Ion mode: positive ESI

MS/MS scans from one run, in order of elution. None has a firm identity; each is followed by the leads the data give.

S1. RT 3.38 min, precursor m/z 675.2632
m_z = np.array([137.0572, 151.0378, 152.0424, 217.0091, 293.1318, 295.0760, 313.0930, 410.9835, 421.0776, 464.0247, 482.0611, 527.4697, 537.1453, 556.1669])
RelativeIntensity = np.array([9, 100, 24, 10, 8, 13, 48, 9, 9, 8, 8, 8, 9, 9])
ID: Tentative composition C34H43O14+. This scan alone may not settle the call.
Candidates for C34H42O14 [M+H]+, with the chance of each: COc1cc(CC(CO)C(CO)Cc2ccc(OC3OC(COC(=O)c4ccc(O)c(OC)c4)C(O)C(O)C3O)c(OC)c2)ccc1O: 15%; other: 85%
Annotated peaks: 421.0776 C19H17O11+; 295.0760 C21H11O2+; 293.1318 C23H17+; 151.0378 C8H7O3+

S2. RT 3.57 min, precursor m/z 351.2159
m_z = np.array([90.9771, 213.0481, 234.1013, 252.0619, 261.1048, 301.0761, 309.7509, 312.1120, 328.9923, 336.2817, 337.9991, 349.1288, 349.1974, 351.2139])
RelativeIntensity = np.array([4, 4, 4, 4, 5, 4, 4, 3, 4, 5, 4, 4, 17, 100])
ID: Tentative composition C18H32NaO5+. This scan alone may not settle the call.

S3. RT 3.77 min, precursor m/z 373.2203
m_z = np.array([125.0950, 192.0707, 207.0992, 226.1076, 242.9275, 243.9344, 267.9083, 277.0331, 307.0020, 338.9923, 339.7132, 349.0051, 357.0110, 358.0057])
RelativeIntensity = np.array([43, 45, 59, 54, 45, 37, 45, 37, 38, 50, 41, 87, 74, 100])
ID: Tentative composition C19H33O7+. This scan alone may not settle the call. Much of the strong signal is not assigned to this ion.

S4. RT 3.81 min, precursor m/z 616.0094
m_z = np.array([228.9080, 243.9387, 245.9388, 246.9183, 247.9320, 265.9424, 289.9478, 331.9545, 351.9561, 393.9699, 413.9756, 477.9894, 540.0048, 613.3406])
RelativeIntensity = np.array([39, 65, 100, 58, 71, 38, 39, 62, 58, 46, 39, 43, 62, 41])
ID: Reads as inorganic or metal-containing ion.

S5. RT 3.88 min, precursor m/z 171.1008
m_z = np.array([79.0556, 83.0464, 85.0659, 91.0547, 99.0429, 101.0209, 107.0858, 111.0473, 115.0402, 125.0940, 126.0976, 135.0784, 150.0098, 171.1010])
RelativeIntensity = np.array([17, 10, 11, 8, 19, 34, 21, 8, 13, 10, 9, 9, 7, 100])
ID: The ion is C9H15O3+. This scan alone may not settle the call.

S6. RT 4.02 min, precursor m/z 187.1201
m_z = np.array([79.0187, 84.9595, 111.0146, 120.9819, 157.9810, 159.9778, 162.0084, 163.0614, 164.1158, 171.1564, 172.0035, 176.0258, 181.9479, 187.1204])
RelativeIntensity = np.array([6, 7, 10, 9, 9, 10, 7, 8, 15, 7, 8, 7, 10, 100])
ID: The ion is C10H16N2Na+. This ion alone may not settle the call.

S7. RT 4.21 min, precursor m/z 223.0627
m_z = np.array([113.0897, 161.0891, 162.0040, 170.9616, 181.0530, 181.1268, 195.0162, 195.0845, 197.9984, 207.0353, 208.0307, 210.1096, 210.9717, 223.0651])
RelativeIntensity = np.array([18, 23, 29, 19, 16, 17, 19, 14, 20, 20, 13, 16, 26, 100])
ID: Reads as siloxane background ion. This scan alone may not settle the call.

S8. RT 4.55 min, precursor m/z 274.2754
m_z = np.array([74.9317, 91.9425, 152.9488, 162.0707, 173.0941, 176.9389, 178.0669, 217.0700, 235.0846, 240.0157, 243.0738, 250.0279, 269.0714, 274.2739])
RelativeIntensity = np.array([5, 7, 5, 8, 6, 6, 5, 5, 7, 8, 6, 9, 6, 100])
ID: Tentative composition C16H36NO2+. This scan alone may not settle the call.

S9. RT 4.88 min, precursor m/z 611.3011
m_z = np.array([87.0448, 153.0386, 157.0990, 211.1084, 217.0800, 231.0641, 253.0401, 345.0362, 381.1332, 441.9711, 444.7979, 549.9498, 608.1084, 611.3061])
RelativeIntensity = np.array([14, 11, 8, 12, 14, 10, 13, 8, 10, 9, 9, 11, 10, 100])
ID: Tentative composition C29H48NaO12+. This scan alone may not settle the call.

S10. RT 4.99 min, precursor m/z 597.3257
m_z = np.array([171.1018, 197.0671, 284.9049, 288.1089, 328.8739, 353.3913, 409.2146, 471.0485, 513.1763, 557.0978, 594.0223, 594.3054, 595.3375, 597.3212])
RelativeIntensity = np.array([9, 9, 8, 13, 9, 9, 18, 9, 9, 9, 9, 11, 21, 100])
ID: The ion is C29H50NaO11+. This scan alone may not settle the call.

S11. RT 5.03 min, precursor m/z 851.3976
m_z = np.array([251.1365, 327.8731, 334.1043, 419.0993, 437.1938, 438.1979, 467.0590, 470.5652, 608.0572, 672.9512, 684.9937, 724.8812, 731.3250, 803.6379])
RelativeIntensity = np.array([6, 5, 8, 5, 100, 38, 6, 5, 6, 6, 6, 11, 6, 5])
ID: Tentative composition C48H60NaO12+. This scan alone may not settle the call.

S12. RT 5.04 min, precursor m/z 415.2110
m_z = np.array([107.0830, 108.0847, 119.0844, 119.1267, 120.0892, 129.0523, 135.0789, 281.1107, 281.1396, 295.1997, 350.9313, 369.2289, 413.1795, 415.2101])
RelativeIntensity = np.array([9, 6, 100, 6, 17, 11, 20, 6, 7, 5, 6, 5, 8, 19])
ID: Likely formula C24H30O6 ([M+H]+, ion C24H31O6+).
Annotated peaks: 415.2101 C24H31O6+ (precursor); 119.0844 C9H11+

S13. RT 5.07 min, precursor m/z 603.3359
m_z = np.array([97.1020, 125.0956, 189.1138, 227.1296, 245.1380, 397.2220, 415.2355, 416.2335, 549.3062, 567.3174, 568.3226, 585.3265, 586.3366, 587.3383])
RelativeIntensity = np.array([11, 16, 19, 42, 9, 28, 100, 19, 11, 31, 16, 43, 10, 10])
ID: Tentative composition C30H51O12+. This ion alone may not settle the call.

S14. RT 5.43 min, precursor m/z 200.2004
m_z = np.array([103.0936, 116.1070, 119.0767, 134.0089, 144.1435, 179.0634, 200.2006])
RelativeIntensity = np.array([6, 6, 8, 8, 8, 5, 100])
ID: Tentative composition C12H26NO+. This scan alone may not settle the call.

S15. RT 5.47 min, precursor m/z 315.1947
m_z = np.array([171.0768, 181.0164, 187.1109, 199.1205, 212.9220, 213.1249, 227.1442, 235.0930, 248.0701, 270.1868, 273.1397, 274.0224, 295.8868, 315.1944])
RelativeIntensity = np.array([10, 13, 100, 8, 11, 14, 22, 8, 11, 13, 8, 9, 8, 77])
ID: [M+H]+ of C20H26O3; a weak lead is CC(C)c1ccc2c(c1)C(=O)CC1C(C)(C(=O)O)CCCC21C or something close to it.
Candidates for C20H26O3 [M+H]+, with the chance of each: CC(C)c1ccc2c(c1)C(=O)CC1C(C)(C(=O)O)CCCC21C: 43%; other: 57%
Annotated peaks: 315.1944 C20H27O3+ (precursor); 187.1109 C13H15O+
